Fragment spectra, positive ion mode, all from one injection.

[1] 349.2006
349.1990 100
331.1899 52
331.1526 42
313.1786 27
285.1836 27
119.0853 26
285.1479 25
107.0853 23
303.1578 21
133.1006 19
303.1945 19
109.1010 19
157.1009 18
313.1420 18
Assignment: Likely formula C20H28O5 ([M+H]+, ion C20H29O5+). (p = 0.87). Eluted at 7.1 min.
Peaks:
  m/z 107.0853 C8H11+
  m/z 109.1010 C8H13+
  m/z 119.0853 C9H11+
  m/z 157.1009 C12H13+
  m/z 285.1479 C18H21O3+ (loss of C2H8O2)
  m/z 285.1836 C19H25O2+ (loss of CH2O2 + H2O)
  m/z 303.1578 C18H23O4+ (loss of C2H6O)
  m/z 303.1945 C19H27O3+ (loss of CH2O2)
  m/z 313.1786 C20H25O3+ (loss of 2 H2O)
  m/z 331.1899 C20H27O4+ (loss of H2O)
  m/z 349.1990 precursor

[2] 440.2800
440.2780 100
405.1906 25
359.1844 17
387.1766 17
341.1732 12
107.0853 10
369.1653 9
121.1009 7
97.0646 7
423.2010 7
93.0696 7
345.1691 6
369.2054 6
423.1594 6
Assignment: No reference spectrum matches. Formula: undetermined. Low-mass fragments fit 107.0853 C8H11+, 97.0646 C6H9O+, 93.0696 C7H9+. Eluted at 7.0 min.

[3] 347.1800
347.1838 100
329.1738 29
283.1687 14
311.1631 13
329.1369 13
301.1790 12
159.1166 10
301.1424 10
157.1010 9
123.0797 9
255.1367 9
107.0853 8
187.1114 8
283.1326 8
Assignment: Reads as calcium adduct ion (CaC15H33NO3S+). (p = 0.51). Eluted at 6.5 min.

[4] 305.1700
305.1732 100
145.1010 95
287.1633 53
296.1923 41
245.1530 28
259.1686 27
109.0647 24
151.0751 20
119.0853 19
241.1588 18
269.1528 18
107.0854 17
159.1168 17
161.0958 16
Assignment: Reads as calcium adduct ion (CaC13H31NO2S+). (p = 0.53). Eluted at 7.1 min.

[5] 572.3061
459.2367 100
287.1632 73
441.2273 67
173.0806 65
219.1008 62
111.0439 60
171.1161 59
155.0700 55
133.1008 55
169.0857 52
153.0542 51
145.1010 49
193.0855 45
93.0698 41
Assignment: Likely formula C28H42O11 ([M+NH4]+, ion C28H46NO11+). (p = 0.87). Eluted at 6.6 min.
Peaks:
  m/z 93.0698 C7H9+
  m/z 111.0439 C6H7O2+
  m/z 153.0542 C8H9O3+
  m/z 155.0700 C8H11O3+
  m/z 169.0857 C9H13O3+
  m/z 171.1161 C13H15+
  m/z 173.0806 C8H13O4+
  m/z 193.0855 C11H13O3+
  m/z 219.1008 C13H15O3+
  m/z 287.1632 C18H23O3+
  m/z 441.2273 C26H33O6+
  m/z 459.2367 C26H35O7+

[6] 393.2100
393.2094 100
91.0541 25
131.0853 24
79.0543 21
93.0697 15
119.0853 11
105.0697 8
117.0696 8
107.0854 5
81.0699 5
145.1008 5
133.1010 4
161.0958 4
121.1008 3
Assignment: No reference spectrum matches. Candidate ion formulas, none certain: C17H30N4NaO5+, score 0.14. Low-mass fragments fit 131.0853 C10H11+, 119.0853 C9H11+, 117.0696 C9H9+, 107.0854 C8H11+, 105.0697 C8H9+, 93.0697 C7H9+, 91.0541 C7H7+, 81.0699 C6H9+, 79.0543 C6H7+. Often a marker: 91.0541 (benzyl or tropylium); isomers are possible. Eluted at 6.8 min.

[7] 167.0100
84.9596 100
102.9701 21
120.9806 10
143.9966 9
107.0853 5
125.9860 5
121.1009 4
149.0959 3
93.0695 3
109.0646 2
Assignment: Reads as calcium adduct ion (CaC3H8N2O2Na+). (p = 0.86). Eluted at 6.4 min.

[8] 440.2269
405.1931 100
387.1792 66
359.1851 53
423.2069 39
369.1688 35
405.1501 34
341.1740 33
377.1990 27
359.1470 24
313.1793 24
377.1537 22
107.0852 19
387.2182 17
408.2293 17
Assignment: Likely formula C22H30O8 ([M+NH4]+, ion C22H34NO8+). (p = 0.96). Eluted at 6.4 min.
Peaks:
  m/z 107.0852 C8H11+
  m/z 313.1793 C20H25O3+
  m/z 341.1740 C21H25O4+ (loss of CH9NO4)
  m/z 359.1851 C21H27O5+ (loss of CH7NO3)
  m/z 369.1688 C22H25O5+ (loss of H9NO3)
  m/z 387.1792 C22H27O6+ (loss of 2 H2O + NH3)

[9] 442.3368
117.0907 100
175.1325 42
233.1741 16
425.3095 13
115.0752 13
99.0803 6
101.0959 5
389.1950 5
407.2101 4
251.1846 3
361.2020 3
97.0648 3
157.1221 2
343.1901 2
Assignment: [M+NH4]+ of C21H44O8, probably PPG (7), CC(O)COC(C)COC(C)COC(C)COC(C)COC(C)COC(C)CO. Likely class: Organooxygen compounds. (p = 0.74). Eluted at 7.1 min.
Peaks:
  m/z 99.0803 C6H11O+
  m/z 101.0959 C6H13O+
  m/z 115.0752 C6H11O2+
  m/z 117.0907 C6H13O2+
  m/z 175.1325 C9H19O3+
  m/z 233.1741 C12H25O4+
  m/z 425.3095 C21H45O8+ (loss of NH3)
Chance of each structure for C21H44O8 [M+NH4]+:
  PPG (7), CC(O)COC(C)COC(C)COC(C)COC(C)COC(C)COC(C)CO (0.74)
  CC(O)COCC(C)OCC(C)OCC(C)OCC(C)OCC(C)OCC(C)O (0.04)
  none of these (0.22)

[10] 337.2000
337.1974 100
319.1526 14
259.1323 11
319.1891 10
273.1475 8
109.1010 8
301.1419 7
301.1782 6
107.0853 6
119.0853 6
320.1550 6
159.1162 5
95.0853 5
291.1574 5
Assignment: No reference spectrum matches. Formula: undetermined. Neutral losses: H2O to 319.1891, 2 H2O to 301.1782, C2H6O to 291.1574. Low-mass fragments fit 159.1162 C12H15+, 119.0853 C9H11+, 109.1010 C8H13+, 107.0853 C8H11+, 95.0853 C7H11+. Eluted at 6.9 min.

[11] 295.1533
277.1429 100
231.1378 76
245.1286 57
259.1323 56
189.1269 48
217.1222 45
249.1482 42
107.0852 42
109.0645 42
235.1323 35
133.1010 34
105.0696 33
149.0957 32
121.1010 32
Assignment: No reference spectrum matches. Formula: undetermined. Neutral losses: H2O to 277.1429, 2 H2O to 259.1323, CH2O2 to 249.1482, CH2O2 + H2O to 231.1378. Low-mass fragments fit 149.0957 C10H13O+, 109.0645 C7H9O+, 107.0852 C8H11+, 105.0696 C8H9+. Eluted at 6.4 min.

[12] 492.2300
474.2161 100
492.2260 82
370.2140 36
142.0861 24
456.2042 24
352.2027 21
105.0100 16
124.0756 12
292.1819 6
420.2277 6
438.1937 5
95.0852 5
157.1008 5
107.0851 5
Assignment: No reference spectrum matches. Formula: undetermined. Low-mass fragments fit 142.0861 C7H12NO2+, 124.0756 C7H10NO+. Eluted at 6.5 min.

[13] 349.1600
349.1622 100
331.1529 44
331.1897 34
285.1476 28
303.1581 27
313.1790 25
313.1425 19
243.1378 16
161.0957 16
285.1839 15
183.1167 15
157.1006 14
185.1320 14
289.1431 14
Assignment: Reads as calcium adduct ion (CaC14H31NO4S+). (p = 0.56). Eluted at 6.4 min.

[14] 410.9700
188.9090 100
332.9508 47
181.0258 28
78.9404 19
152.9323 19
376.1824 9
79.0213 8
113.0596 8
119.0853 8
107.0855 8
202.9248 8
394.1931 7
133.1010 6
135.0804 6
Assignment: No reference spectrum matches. Formula: undetermined. Low-mass fragments fit 135.0804 C9H11O+, 119.0853 C9H11+, 113.0596 C6H9O2+, 107.0855 C8H11+. Eluted at 6.9 min.

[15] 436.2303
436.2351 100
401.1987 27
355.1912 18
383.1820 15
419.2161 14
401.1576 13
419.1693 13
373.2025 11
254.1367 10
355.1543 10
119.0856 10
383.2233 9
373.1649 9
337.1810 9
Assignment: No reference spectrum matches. Formula: undetermined. Low-mass fragments fit 119.0856 C9H11+. Eluted at 6.9 min.

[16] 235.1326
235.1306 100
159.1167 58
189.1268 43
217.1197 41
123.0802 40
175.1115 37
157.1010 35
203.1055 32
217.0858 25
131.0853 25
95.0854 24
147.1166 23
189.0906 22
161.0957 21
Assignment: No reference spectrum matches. Formula: undetermined. Neutral losses: CH4O to 203.1055, CH2O2 to 189.1268, C2H6O to 189.0906, C2H4O2 to 175.1115. Low-mass fragments fit 159.1167 C12H15+, 157.1010 C12H13+, 147.1166 C11H15+, 131.0853 C10H11+, 123.0802 C8H11O+, 95.0854 C7H11+. Eluted at 6.4 min.

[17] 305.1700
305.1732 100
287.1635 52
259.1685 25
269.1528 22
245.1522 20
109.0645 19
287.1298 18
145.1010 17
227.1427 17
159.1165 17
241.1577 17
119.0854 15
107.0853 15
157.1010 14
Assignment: Reads as calcium adduct ion (CaC13H31NO2S+). (p = 0.53). Eluted at 6.8 min.

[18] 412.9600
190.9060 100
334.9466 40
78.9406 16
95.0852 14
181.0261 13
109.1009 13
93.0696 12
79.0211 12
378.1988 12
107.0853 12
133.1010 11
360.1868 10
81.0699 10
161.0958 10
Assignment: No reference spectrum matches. Formula: undetermined. Low-mass fragments fit 109.1009 C8H13+, 107.0853 C8H11+, 95.0852 C7H11+, 93.0696 C7H9+, 81.0699 C6H9+. Eluted at 6.9 min.

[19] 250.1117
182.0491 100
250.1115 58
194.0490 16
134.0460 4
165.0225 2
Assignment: [M+H]+ of C11H15N5S; best candidate, uncertain: N-(3-methylbut-2-enyl)-2-methylsulfanyl-7H-purin-6-amine, CSc1nc(NCC=C(C)C)c2[nH]cnc2n1. (p = 0.61). Eluted at 7.1 min.
Peaks:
  m/z 134.0460 C5H4N5+
  m/z 182.0491 C6H8N5S+ (loss of C5H8)
  m/z 194.0490 C7H8N5S+ (loss of C4H8)
  m/z 250.1115 precursor
Chance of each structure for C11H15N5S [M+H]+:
  N-(3-methylbut-2-enyl)-2-methylsulfanyl-7H-purin-6-amine, CSc1nc(NCC=C(C)C)c2[nH]cnc2n1 (0.61)
  none of these (0.39)

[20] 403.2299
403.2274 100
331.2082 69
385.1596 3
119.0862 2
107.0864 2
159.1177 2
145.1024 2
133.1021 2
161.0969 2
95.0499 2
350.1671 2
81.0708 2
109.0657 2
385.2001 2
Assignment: Likely formula C18H36O8 ([M+Na]+, ion C18H36NaO8+). This ion alone may not settle the call. (p = 0.82). Eluted at 6.3 min.
Peaks:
  m/z 331.2082 C15H32NaO6+ (loss of C3H4O2)
  m/z 403.2274 precursor

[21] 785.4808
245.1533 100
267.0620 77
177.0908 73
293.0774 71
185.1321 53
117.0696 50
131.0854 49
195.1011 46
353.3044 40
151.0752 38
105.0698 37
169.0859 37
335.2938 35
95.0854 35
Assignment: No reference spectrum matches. Formula: undetermined. Low-mass fragments fit 169.0859 C9H13O3+, 151.0752 C9H11O2+, 131.0854 C10H11+, 117.0696 C9H9+, 105.0698 C8H9+, 95.0854 C7H11+. Eluted at 6.7 min.

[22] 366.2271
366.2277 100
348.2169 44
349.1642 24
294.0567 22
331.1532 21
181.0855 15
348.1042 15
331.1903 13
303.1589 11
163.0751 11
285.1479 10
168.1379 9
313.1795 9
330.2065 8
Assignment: Best ion formula, uncertain: C20H32NO5+. (p = 0.88). Eluted at 6.9 min.
Peaks:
  m/z 163.0751 C10H11O2+
  m/z 168.1379 C10H18NO+
  m/z 181.0855 C10H13O3+
  m/z 285.1479 C18H21O3+ (loss of C2H11NO2)
  m/z 303.1589 C18H23O4+ (loss of C2H9NO)
  m/z 313.1795 C20H25O3+ (loss of 2 H2O + NH3)
  m/z 330.2065 C20H28NO3+ (loss of 2 H2O)
  m/z 331.1903 C20H27O4+ (loss of H2O + NH3)
  m/z 348.2169 C20H30NO4+ (loss of H2O)
  m/z 366.2277 precursor

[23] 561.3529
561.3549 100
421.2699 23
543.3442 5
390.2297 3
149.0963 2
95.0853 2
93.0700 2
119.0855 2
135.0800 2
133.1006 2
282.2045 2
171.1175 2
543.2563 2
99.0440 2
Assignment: Best ion formula, uncertain: C31H49N2O7+. (p = 0.89). Eluted at 6.9 min.
Peaks:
  m/z 93.0700 C7H9+
  m/z 95.0853 C7H11+
  m/z 99.0440 C5H7O2+
  m/z 119.0855 C9H11+
  m/z 135.0800 C9H11O+
  m/z 149.0963 C10H13O+
  m/z 421.2699 C23H37N2O5+
  m/z 561.3549 precursor

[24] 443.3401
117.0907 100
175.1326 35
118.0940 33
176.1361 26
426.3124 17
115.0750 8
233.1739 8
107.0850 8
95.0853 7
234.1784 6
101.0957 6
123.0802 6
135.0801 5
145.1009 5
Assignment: [M+NH4]+ of C21H44O8; a weak lead is PPG (7), CC(O)COC(C)COC(C)COC(C)COC(C)COC(C)COC(C)CO or something close to it. What was isolated is the M+1 isotope of that ion. (p = 0.56). Eluted at 7.0 min.

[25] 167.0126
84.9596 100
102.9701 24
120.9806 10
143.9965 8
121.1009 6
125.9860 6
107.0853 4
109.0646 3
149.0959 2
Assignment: Reads as inorganic or metal-containing ion. (p = 0.80). Eluted at 6.8 min.

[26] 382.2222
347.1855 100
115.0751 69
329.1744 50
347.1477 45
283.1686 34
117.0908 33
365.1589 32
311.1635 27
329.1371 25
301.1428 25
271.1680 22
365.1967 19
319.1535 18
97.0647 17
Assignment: Likely formula C20H28O6 ([M+NH4]+, ion C20H32NO6+). This scan alone may not settle the call. (p = 0.90). Eluted at 6.4 min.
Peaks:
  m/z 97.0647 C6H9O+
  m/z 115.0751 C6H11O2+
  m/z 117.0908 C6H13O2+
  m/z 271.1680 C18H23O2+
  m/z 283.1686 C19H23O2+ (loss of CH9NO4)
  m/z 301.1428 C18H21O4+ (loss of C2H11NO2)
  m/z 311.1635 C20H23O3+ (loss of H9NO3)
  m/z 319.1535 C18H23O5+ (loss of C2H9NO)
  m/z 329.1744 C20H25O4+ (loss of 2 H2O + NH3)
  m/z 347.1855 C20H27O5+ (loss of H2O + NH3)

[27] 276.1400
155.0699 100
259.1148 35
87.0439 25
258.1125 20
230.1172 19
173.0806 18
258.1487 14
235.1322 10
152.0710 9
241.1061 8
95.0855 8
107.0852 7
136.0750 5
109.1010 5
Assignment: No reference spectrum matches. Formula: undetermined. Low-mass fragments fit 107.0852 C8H11+, 95.0855 C7H11+. Eluted at 6.8 min.

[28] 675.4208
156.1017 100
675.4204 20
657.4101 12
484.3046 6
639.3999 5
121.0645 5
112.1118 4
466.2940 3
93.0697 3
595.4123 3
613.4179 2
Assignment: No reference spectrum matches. Candidate ion formulas, none certain: C37H59N2O9+, score 0.58. If right, neutral C37H58N2O9, [M+H]+. Assuming C37H59N2O9+: fragment formulas: 657.4101 C37H57N2O8+, 639.3999 C37H55N2O7+, 484.3046 C29H42NO5+, 156.1017 C8H14NO2+, 121.0645 C8H9O+, 112.1118 C7H14N+. Neutral losses: H2O to 657.4101. Eluted at 7.1 min.

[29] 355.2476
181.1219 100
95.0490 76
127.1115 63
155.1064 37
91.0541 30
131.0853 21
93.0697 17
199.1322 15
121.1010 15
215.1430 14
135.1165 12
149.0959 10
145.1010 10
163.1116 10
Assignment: Best ion formula, uncertain: C20H35O5+. (p = 0.59). Eluted at 6.6 min.
Peaks:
  m/z 91.0541 C7H7+
  m/z 93.0697 C7H9+
  m/z 95.0490 C6H7O+
  m/z 127.1115 C8H15O+
  m/z 131.0853 C10H11+
  m/z 135.1165 C10H15+
  m/z 149.0959 C10H13O+
  m/z 155.1064 C9H15O2+
  m/z 163.1116 C11H15O+
  m/z 181.1219 C11H17O2+
  m/z 199.1322 C11H19O3+
